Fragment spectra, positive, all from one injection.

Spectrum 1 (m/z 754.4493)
strong (>30%): 296.1971 [C15H26N3O3+] 360.1920
medium (5-30%): 169.1336 [C9H17N2O+] 197.1285 [C10H17N2O2+] 263.1391 [C14H19N2O3+] 361.1954 367.2704 395.2654
weak (<5%): 195.1131 393.2505 459.2612 492.3178 [C25H42N5O5+]
ID: C39H60N7O8+; most likely C39H59N7O8 as [M+H]+. No structure assigned. (p = 0.88). RT 225 s.
Possible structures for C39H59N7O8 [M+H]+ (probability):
- CC(C)C(N)C(=O)N1CCCC1C(=O)NC(C(=O)NC(C(=O)N1CCCC1C(=O)N1CCCC1C(=O)NC(Cc1ccccc1)C(=O)O)C(C)C)C(C)C (in silico): 12%
- other: 88%

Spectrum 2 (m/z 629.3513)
strong (>30%): 323.1715 367.1614
medium (5-30%): 197.1283 [C10H17N2O2+] 241.1185 [C11H17N2O4+] 245.1860 [C12H25N2O3+] 295.1768 [C14H23N4O3+] 298.1400 [C13H20N3O5+] 313.1879 [C14H25N4O4+] 341.1835 357.1768 368.1640 385.1722 [C16H25N4O7+] 408.2608 480.2450 [C22H34N5O7+ (C6H15NO3 lost)]
weak (<5%): 120.0809 159.0914 169.1336 [C9H17N2O+] 173.1284 [C8H17N2O2+] 201.1231 210.0875 [C9H12N3O3+] 213.1241 226.2161 254.1501 [C12H20N3O3+] 308.1891 313.2028 324.1747 339.1663 436.2560
ID: Tentative composition C28H49N6O10+. (p = 0.65). RT 226 s.

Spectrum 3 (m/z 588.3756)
strong (>30%): 211.1443 [C11H19N2O2+] 217.1338 [C13H17N2O+] 245.1287 [C14H17N2O2+] 324.2285 [C17H30N3O3+] 358.2128 [C20H28N3O3+] 443.3021 [C25H39N4O3+ (C6H11NO3 lost)] 471.2971 [C26H39N4O4+ (C5H11NO2 lost)]
medium (5-30%): 120.0809 [C8H10N+] 183.1494 [C10H19N2O+] 199.1807 [C11H23N2O+] 227.1756 [C12H23N2O2+] 231.1705 [C11H23N2O3+] 246.1322 340.2023 [C20H26N3O2+] 359.2158 441.3076 [C22H41N4O5+ (C9H9NO lost)] 444.3055 472.2991 588.3765 [precursor]
weak (<5%): 212.1478 218.1369 261.1602 [C15H21N2O2+] 289.1547 290.1783 325.2312 423.2972 442.3111
ID: [M+H]+ of C31H49N5O6; a weak lead is CCC(C)C(NC(=O)C1CCCN1C(=O)C(N)Cc1ccccc1)C(=O)NC(CC(C)C)C(=O)NC(C(=O)O)C(C)C or something close to it. (p = 0.52). RT 236 s.
Possible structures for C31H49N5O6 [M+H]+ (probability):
- CCC(C)C(NC(=O)C(NC(=O)C1CCCN1C(=O)C(N)Cc1ccccc1)C(C)CC)C(=O)NC(C(=O)O)C(C)C: 15%
- CCC(C)C(NC(=O)C1CCCN1C(=O)C(N)Cc1ccccc1)C(=O)NC(CC(C)C)C(=O)NC(C(=O)O)C(C)C: 4%
- other: 81%

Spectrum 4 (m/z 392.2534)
strong (>30%): 120.0809 [C8H10N+] 233.1651 [C14H21N2O+ (C7H13NO3 lost)]
medium (5-30%): 234.1686 245.1862 [C12H25N2O3+ (C9H9NO lost)] 261.1600 [C15H21N2O2+ (C6H13NO2 lost)]
weak (<5%): 113.0598 121.0841 123.0805 132.1019 149.0235
ID: [M+H]+ of C21H33N3O4; a weak lead is Phe-Leu-Leu, CC(C)CC(NC(=O)C(CC(C)C)NC(=O)C(N)Cc1ccccc1)C(=O)O or something close to it. (p = 0.53). RT 242 s.
Possible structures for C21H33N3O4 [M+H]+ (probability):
- Phe-Leu-Leu, CC(C)CC(NC(=O)C(CC(C)C)NC(=O)C(N)Cc1ccccc1)C(=O)O: 34%
- Phe-Leu-Ile, CCC(C)C(NC(=O)C(CC(C)C)NC(=O)C(N)Cc1ccccc1)C(=O)O: 14%
- Phe-Ile-Leu, CCC(C)C(NC(=O)C(N)Cc1ccccc1)C(=O)NC(CC(C)C)C(=O)O: 8%
- Phe-Ile-Ile, CCC(C)C(NC(=O)C(NC(=O)C(N)Cc1ccccc1)C(C)CC)C(=O)O: 5%
- other: 39%

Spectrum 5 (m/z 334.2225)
strong (>30%): 113.0598 [C6H9O2+] 115.0755 [C6H11O2+] 126.0551 208.0276 294.2042
medium (5-30%): 101.0599 [C5H9O2+] 109.0649 [C7H9O+] 111.0806 [C7H11O+] 121.1013 [C9H13+] 123.0805 [C8H11O+] 125.0598 [C7H9O2+] 127.0753 [C7H11O2+] 130.0654 131.0704 [C6H11O3+] 137.0963 [C9H13O+ (C7H19NO5 lost)] 139.0753 [C8H11O2+ (C8H21NO4 lost)] 141.0911 [C8H13O2+ (C8H19NO4 lost)] 142.0324 153.0911 [C9H13O2+ (C7H19NO4 lost)] 157.0860 [C8H13O3+ (C8H19NO3 lost)] 169.0862 [C9H13O3+ (C7H19NO3 lost)] 170.0273 171.1018 [C9H15O3+ (C7H17NO3 lost)] 179.1067 [C11H15O2+ (C5H17NO4 lost)] 206.1904 [C14H24N+ (C2H8O6 lost)] 276.1936 288.1629 289.1005 290.1785 293.1352
weak (<5%): 107.0857 [C8H11+] 125.0961 [C8H13O+] 155.1066 [C9H15O2+ (C7H17NO4 lost)] 222.1930 224.2010 [C14H26NO+ (C2H6O5 lost)] 306.1736
ID: The ion is C16H32NO6+. A better scan would help confirm this. (p = 0.91). RT 246 s.

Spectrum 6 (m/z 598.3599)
strong (>30%): 201.1387 [C13H17N2+] 229.1338 [C14H17N2O+] 257.1286 [C15H17N2O2+]
medium (5-30%): 132.0808 [C9H10N+] 223.1442 [C12H19N2O2+] 258.1323 354.1814 [C20H24N3O3+] 354.2392 [C18H32N3O4+] 439.2706 [C25H35N4O3+ (C7H13NO3 lost)] 467.2652 [C26H35N4O4+ (C6H13NO2 lost)]
weak (<5%): 195.1490 [C11H19N2O+] 202.1422 230.1369 257.1859 355.1843 370.2135 501.3080
ID: C32H48N5O6+; most likely C32H47N5O6 as [M+H]+. No structure assigned. Likely class: Carboxylic acids and derivatives. (p = 0.79). RT 254 s.

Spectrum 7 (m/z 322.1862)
strong (>30%): 111.0806 [C7H11O+] 113.0598 [C6H9O2+] 123.0806 [C8H11O+ (C6H17NO6 lost)] 208.2061
medium (5-30%): 101.0599 [C5H9O2+] 109.0649 [C7H9O+] 113.0961 [C7H13O+] 115.0754 [C6H11O2+] 121.1012 [C9H13+] 123.0417 125.0601 [C7H9O2+ (C7H19NO5 lost)] 125.0962 [C8H13O+ (C6H15NO6 lost)] 137.0963 [C9H13O+ (C5H15NO6 lost)] 157.0860 [C8H13O3+ (C6H15NO4 lost)] 169.0860 [C9H13O3+ (C5H15NO4 lost)] 179.1067 [C11H15O2+ (C3H13NO5 lost)] 209.0789 223.2063 240.2328 281.0995 281.1370
weak (<5%): 111.0442 [C6H7O2+] 112.0596 127.0755 [C7H11O2+ (C7H17NO5 lost)] 131.0703 139.0755 [C8H11O2+ (C6H17NO5 lost)] 140.9297 141.0908 [C8H13O2+ (C6H15NO5 lost)] 153.0910 [C9H13O2+ (C5H15NO5 lost)] 163.1120 193.0834 205.0832 233.1506 235.1306 277.1411 304.2268
ID: C14H28NO7+; most likely C14H24O7 as [M+NH4]+. No structure assigned. (p = 0.87). RT 275 s.

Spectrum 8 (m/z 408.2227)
strong (>30%): 101.0598 [C5H9O2+] 109.0649 [C7H9O+] 113.0598 [C6H9O2+] 115.0755 [C6H11O2+] 123.0805 [C8H11O+] 131.0704 [C6H11O3+] 169.0861 [C9H13O3+]
medium (5-30%): 103.0390 [C4H7O3+] 107.0856 [C8H11+] 109.1013 [C8H13+] 111.0442 [C6H7O2+] 111.0805 [C7H11O+] 114.0676 119.0856 [C9H11+] 121.1013 [C9H13+] 125.0599 [C7H9O2+] 127.0753 [C7H11O2+] 137.0962 [C9H13O+] 139.0755 [C8H11O2+] 139.1118 [C9H15O+] 141.0910 [C8H13O2+] 145.0496 [C6H9O4+] 155.1069 [C9H15O2+] 157.0862 [C8H13O3+] 165.0913 [C10H13O2+] 171.1017 [C9H15O3+] 179.1068 [C11H15O2+]
weak (<5%): 113.0963 [C7H13O+] 121.0649 [C8H9O+] 133.1012 [C10H13+] 149.0599 [C9H9O2+] 151.0754 [C9H11O2+] 153.0911 [C9H13O2+] 183.1020 [C10H15O3+] 203.0915 [C9H15O5+] 408.2259 [precursor]
ID: C18H34NO9+; most likely C18H30O9 as [M+NH4]+. No structure assigned. (p = 0.76). RT 282 s.

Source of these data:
Sample origin: Pseudomonas sp. OV286
Instrument: Q Exactive
Medium: R2A
Strain: Pseudomonas sp. OV286
Method: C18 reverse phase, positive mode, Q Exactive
Extract: methanol-water (1:1)
Material: culture supernatant
Study: Populus trees 153 microbial isolates
Tags: Populus tree, Plant-microbiome
Repository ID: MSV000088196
